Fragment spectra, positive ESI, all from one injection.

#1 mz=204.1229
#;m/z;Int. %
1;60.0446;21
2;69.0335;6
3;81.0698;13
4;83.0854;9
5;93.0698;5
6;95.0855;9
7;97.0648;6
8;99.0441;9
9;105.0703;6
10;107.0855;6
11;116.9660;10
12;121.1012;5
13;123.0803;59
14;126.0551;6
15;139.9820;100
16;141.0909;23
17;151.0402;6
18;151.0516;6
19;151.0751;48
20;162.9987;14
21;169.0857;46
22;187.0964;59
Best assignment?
The ion is C9H18NO4+. (p = 1.00). It comes off at 119 s.
Peak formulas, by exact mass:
187.0964: C9H15O4+ (loss of NH3)
169.0857: C9H13O3+ (loss of H2O + NH3)
151.0751: C9H11O2+ (loss of 2 H2O + NH3)
141.0909: C8H13O2+ (loss of CH5NO2)
107.0855: C8H11+ (loss of CH7NO4)
105.0703: C8H9+ (loss of CH9NO4)
99.0441: C5H7O2+ (loss of C4H11NO2)
97.0648: C6H9O+ (loss of C3H9NO3)
95.0855: C7H11+ (loss of C2H7NO4)
93.0698: C7H9+ (loss of C2H9NO4)
83.0854: C6H11+ (loss of C3H7NO4)
81.0698: C6H9+ (loss of C3H9NO4)
69.0335: C4H5O+ (loss of C5H13NO3)

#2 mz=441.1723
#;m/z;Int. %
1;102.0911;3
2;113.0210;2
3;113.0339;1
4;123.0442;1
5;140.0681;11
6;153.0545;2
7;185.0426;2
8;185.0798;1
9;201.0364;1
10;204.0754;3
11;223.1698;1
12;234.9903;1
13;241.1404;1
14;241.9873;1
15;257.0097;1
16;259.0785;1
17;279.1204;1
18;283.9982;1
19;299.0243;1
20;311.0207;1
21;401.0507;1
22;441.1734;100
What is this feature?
The ion is C19H30NaO10+. It comes off at 107 s.

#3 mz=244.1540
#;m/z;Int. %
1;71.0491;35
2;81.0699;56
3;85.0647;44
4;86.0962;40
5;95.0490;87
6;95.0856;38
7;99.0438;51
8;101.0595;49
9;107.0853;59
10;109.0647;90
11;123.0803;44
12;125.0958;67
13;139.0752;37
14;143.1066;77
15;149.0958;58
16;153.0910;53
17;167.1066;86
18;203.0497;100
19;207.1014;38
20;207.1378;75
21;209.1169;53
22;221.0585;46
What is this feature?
The ion is C12H22NO4+. (p = 0.93). It comes off at 123 s.
Peak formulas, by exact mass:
209.1169: C12H17O3+ (loss of H2O + NH3)
167.1066: C10H15O2+ (loss of C2H7NO2)
153.0910: C9H13O2+ (loss of C3H9NO2)
149.0958: C10H13O+ (loss of C2H9NO3)
143.1066: C8H15O2+ (loss of C4H7NO2)
139.0752: C8H11O2+ (loss of C4H11NO2)
109.0647: C7H9O+ (loss of C5H13NO3)
107.0853: C8H11+ (loss of C4H11NO4)
101.0595: C5H9O2+ (loss of C7H13NO2)
99.0438: C5H7O2+ (loss of C7H15NO2)
95.0856: C7H11+ (loss of C5H11NO4)
95.0490: C6H7O+ (loss of C6H15NO3)
85.0647: C5H9O+ (loss of C7H13NO3)
81.0699: C6H9+ (loss of C6H13NO4)
71.0491: C4H7O+ (loss of C8H15NO3)

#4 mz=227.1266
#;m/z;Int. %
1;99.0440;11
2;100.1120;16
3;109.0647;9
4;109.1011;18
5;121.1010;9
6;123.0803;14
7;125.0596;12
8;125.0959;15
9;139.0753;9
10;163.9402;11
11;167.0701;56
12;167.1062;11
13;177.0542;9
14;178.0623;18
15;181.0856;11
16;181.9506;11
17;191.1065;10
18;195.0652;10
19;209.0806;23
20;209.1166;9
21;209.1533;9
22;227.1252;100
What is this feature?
Precursor loses H2O to 209.1166, 2 H2O to 191.1065, C2H6O to 181.0856, C2H4O2 to 167.1062. By mass alone: 139.0753 C8H11O2+, 125.0596 C7H9O2+, 109.1011 C8H13+, 109.0647 C7H9O+, 99.0440 C5H7O2+. Formula: undetermined. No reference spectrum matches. It comes off at 108 s.

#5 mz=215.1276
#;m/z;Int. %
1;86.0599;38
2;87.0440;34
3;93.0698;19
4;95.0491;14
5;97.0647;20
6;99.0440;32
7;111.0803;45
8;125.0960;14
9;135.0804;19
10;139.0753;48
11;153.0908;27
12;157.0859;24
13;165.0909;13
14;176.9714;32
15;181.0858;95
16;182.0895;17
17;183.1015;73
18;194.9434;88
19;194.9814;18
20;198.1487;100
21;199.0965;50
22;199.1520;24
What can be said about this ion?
Tentative composition C11H19O4+. (p = 0.56). It comes off at 108 s.
Peak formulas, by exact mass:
199.0965: C10H15O4+ (loss of CH4)
183.1015: C10H15O3+ (loss of CH4O)
181.0858: C10H13O3+ (loss of CH6O)
165.0909: C10H13O2+ (loss of CH6O2)
157.0859: C8H13O3+ (loss of C3H6O)
153.0908: C9H13O2+ (loss of C2H6O2)
139.0753: C8H11O2+ (loss of C3H8O2)
135.0804: C9H11O+ (loss of C2H8O3)
111.0803: C7H11O+ (loss of C4H8O3)
99.0440: C5H7O2+ (loss of C6H12O2)
97.0647: C6H9O+ (loss of C5H10O3)
95.0491: C6H7O+ (loss of C5H12O3)
93.0698: C7H9+ (loss of C4H10O4)
87.0440: C4H7O2+ (loss of C7H12O2)

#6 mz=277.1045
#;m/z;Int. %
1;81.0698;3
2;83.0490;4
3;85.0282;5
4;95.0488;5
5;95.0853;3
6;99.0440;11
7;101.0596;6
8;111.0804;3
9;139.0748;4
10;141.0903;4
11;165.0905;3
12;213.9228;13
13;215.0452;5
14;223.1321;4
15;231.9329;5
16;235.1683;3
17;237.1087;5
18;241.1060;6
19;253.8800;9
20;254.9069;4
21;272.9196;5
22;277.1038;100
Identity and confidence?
Tentative composition C13H18NaO5+. This scan alone may not settle the call. (p = 0.73). It comes off at 120 s.
Peak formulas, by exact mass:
277.1038: C13H18NaO5+ (precursor)
241.1060: C12H17O5+ (loss of CHNa)
165.0905: C10H13O2+ (loss of C3H5NaO3)
141.0903: C8H13O2+ (loss of C5H5NaO3)
139.0748: C8H11O2+ (loss of C5H7NaO3)
111.0804: C7H11O+ (loss of C6H7NaO4)
101.0596: C5H9O2+ (loss of C8H9NaO3)
99.0440: C5H7O2+ (loss of C8H11NaO3)
95.0853: C7H11+ (loss of C6H7NaO5)
95.0488: C6H7O+ (loss of C7H11NaO4)
85.0282: C4H5O2+ (loss of C9H13NaO3)
83.0490: C5H7O+ (loss of C8H11NaO4)
81.0698: C6H9+ (loss of C7H9NaO5)

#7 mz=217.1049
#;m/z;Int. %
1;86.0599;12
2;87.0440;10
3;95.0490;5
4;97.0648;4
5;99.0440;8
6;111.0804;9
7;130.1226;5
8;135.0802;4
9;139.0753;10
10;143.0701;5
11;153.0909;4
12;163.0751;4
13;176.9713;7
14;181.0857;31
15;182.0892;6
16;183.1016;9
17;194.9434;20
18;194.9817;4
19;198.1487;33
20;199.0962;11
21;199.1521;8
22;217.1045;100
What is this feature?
Tentative composition C9H14N4NaO+. This scan alone may not settle the call. It comes off at 120 s.

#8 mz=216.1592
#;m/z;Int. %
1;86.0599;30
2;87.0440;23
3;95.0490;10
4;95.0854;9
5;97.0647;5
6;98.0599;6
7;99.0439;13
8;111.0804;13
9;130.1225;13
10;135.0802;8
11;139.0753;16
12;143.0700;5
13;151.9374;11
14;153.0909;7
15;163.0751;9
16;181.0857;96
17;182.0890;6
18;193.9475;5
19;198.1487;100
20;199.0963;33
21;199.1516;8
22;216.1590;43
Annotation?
Likely formula C11H21NO3 ([M+H]+, ion C11H22NO3+). (p = 0.86). It comes off at 121 s.
Peak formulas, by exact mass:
216.1590: C11H22NO3+ (precursor)
198.1487: C11H20NO2+ (loss of H2O)
153.0909: C9H13O2+ (loss of C2H9NO)
143.0700: C7H11O3+ (loss of C4H11N)
139.0753: C8H11O2+ (loss of C3H11NO)
135.0802: C9H11O+ (loss of C2H11NO2)
130.1225: C7H16NO+ (loss of C4H6O2)
111.0804: C7H11O+ (loss of C4H11NO2)
99.0439: C5H7O2+ (loss of C6H15NO)
98.0599: C5H8NO+ (loss of C6H14O2)
97.0647: C6H9O+ (loss of C5H13NO2)
95.0854: C7H11+ (loss of C4H11NO3)
95.0490: C6H7O+ (loss of C5H15NO2)
87.0440: C4H7O2+ (loss of C7H15NO)
86.0599: C4H8NO+ (loss of C7H14O2)

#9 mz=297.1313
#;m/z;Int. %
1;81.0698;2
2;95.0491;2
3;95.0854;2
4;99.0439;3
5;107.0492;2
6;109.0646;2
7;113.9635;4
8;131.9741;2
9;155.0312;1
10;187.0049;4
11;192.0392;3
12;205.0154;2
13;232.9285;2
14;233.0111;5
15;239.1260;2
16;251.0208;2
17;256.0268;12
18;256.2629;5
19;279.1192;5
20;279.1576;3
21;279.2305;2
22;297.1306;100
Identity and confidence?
Tentative composition C13H22NaO6+. This scan alone may not settle the call. It comes off at 118 s.

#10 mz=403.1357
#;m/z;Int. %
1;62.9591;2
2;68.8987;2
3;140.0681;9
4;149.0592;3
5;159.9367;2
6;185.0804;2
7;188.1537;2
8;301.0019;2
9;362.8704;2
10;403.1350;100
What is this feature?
Tentative composition C19H24NaO8+. This scan alone may not settle the call. It comes off at 111 s.

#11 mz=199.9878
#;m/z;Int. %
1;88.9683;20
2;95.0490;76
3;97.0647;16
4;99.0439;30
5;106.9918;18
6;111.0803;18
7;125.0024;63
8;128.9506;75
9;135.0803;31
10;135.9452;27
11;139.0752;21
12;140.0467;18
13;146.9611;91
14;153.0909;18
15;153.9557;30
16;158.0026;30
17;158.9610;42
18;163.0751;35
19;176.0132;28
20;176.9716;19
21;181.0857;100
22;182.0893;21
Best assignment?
Reads as iron adduct ion (FeC5H8N2O3+). (p = 0.94). It comes off at 123 s.

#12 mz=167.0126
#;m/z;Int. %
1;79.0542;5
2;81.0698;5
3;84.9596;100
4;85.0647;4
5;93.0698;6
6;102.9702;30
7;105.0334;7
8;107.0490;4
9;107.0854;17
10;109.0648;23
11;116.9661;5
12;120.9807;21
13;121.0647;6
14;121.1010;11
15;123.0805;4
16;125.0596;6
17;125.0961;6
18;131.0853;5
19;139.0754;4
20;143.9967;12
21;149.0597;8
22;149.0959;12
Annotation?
Reads as calcium adduct ion (CaC5H7N2O2+). (p = 0.54). It comes off at 122 s.

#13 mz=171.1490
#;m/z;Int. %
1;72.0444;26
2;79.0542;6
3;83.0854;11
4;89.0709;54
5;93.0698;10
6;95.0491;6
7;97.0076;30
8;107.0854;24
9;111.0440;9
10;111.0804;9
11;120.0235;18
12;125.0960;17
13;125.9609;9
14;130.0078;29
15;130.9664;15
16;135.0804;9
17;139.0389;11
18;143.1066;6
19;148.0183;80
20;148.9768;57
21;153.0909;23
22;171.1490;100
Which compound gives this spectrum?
Tentative composition C9H19N2O+. This scan alone may not settle the call. Some main peaks are unassigned, so the spectrum may be mixed. It comes off at 122 s.

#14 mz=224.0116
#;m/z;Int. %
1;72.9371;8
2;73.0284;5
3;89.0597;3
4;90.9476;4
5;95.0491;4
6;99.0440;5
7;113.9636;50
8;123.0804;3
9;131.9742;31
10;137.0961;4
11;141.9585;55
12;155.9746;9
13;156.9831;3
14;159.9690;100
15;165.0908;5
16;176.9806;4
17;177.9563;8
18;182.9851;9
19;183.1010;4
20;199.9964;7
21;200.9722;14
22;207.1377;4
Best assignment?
Reads as iron adduct ion (FeC7H10N3O2+). (p = 0.86). It comes off at 117 s.

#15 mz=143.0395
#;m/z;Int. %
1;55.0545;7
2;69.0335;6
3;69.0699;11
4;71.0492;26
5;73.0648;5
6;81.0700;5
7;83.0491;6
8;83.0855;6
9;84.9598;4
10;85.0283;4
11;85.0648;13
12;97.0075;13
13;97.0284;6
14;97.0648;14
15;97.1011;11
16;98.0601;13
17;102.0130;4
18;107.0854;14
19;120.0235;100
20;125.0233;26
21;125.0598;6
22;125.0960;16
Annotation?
By mass alone: 98.0601 C5H8NO+, 97.0648 C6H9O+, 83.0491 C5H7O+, 81.0700 C6H9+, 71.0492 C4H7O+, 69.0699 C5H9+, 69.0335 C4H5O+. Formula: undetermined. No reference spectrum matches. It comes off at 114 s.

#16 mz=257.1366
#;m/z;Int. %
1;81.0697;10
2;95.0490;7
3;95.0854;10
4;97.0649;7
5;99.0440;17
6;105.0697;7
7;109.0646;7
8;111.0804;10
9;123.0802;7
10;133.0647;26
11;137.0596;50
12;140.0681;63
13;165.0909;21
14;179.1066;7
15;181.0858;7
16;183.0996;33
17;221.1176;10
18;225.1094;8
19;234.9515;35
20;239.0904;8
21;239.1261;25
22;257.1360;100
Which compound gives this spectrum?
Precursor loses H2O to 239.1261, CH4O to 225.1094. By mass alone: 165.0909 C10H13O2+, 137.0596 C8H9O2+, 111.0804 C7H11O+, 109.0646 C7H9O+, 105.0697 C8H9+, 99.0440 C5H7O2+, 97.0649 C6H9O+, 95.0854 C7H11+, 95.0490 C6H7O+, 81.0697 C6H9+. Formula: undetermined. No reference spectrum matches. It comes off at 108 s.

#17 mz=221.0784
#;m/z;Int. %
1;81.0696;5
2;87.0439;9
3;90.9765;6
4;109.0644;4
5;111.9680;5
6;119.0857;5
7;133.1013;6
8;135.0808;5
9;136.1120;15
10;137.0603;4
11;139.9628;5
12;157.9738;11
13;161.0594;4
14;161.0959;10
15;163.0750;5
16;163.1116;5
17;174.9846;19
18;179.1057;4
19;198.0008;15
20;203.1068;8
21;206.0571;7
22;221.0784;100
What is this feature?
Likely formula C10H14O4 ([M+Na]+, ion C10H14NaO4+). It comes off at 120 s.

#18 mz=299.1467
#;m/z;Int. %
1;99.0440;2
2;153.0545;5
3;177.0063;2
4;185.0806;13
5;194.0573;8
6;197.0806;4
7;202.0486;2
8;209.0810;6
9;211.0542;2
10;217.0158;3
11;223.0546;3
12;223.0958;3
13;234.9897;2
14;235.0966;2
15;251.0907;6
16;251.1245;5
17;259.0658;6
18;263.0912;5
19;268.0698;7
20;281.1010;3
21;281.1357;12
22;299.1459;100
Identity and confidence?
Tentative composition C13H24NaO6+. It comes off at 107 s.

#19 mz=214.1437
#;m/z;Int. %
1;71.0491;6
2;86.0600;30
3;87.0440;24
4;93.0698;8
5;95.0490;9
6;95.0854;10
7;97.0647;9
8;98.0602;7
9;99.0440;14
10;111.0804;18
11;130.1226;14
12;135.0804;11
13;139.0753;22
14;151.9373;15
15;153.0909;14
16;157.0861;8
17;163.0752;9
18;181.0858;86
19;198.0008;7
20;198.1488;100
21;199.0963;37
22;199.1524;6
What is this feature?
Likely formula C11H19NO3 ([M+H]+, ion C11H20NO3+). It comes off at 109 s.

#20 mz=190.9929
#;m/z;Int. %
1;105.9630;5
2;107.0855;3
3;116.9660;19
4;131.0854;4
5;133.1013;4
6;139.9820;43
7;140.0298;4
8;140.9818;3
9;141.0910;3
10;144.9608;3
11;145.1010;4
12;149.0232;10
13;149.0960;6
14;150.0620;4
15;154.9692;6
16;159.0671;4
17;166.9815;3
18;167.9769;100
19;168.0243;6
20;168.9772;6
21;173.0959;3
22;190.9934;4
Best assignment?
Likely inorganic or metal-containing ion. (p = 0.80). It comes off at 122 s.

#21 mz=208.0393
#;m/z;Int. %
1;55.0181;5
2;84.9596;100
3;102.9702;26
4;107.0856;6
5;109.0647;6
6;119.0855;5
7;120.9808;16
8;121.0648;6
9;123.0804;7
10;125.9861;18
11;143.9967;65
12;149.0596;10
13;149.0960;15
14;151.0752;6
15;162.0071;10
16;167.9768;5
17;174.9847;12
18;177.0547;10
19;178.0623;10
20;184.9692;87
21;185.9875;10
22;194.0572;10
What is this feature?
Reads as calcium adduct ion (CaC7H10N3O2+). (p = 0.66). It comes off at 116 s.

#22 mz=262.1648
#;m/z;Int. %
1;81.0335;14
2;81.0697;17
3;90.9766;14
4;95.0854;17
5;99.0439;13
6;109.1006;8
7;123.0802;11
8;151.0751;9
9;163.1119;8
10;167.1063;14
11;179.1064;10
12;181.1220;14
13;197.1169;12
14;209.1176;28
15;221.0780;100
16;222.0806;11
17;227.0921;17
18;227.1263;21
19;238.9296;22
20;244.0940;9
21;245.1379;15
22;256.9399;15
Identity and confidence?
Likely formula C12H20O5 ([M+NH4]+, ion C12H24NO5+). It comes off at 108 s.

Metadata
Mass spectrometer: Q Exactive
Run type: blank
Method: C18 positive ESI Q Exactive Plus
Title: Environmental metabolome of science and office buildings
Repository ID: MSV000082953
